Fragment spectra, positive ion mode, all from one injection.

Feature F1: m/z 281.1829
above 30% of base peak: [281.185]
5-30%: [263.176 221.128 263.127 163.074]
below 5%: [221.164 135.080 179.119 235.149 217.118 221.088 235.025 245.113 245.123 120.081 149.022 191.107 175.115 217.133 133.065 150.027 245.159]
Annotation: Ion formula probably C15H25N2O3+. A better scan would help confirm this. Observed at 15.8 min.
Peak assignments: 281.185: precursor; 263.176: C15H23N2O2+ (loss of H2O); 221.164: C13H21N2O+ (loss of C2H4O2); 221.128: C12H17N2O2+ (loss of C3H8O); 217.133: C13H17N2O+ (loss of C2H8O2); 191.107: C12H15O2+ (loss of C3H10N2O); 179.119: C10H15N2O+; 149.022: C8H5O3+; 135.080: C9H11O+; 133.065: C9H9O+; 120.081: C8H10N+

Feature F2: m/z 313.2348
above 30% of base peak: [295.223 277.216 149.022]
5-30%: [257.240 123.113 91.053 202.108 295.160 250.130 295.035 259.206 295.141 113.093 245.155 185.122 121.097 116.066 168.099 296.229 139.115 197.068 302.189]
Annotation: C18H33O4+; most likely C18H32O4 as [M+H]+. No structure assigned. Observed at 15.8 min.

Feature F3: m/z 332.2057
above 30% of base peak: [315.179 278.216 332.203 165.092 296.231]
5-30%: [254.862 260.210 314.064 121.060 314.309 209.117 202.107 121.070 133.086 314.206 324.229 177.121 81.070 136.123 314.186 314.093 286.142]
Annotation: Mass differences fit HCl to 296.231. Small ions: 133.086 C6H13O3+, 81.070 C6H9+. Observed at 15.8 min.

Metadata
Species: Aspergillus sydowii
Acquired on: TripleTOF 5600
Study design: Aspergillus sydowii was grown at optimal (1 M) and saturated (5.13 M) NaCl to study the metabolome under hypersaline stress. Culture supernatants were compared with their matching salt media controls without the fungus.
Preparation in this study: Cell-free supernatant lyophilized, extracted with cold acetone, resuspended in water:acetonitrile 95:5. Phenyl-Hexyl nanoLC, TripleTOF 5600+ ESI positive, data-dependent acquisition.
Time: 4 days
Strain: EXF-12860
Method: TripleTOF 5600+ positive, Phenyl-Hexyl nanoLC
Treatment: 5.13 M NaCl
Material: culture supernatant
Study: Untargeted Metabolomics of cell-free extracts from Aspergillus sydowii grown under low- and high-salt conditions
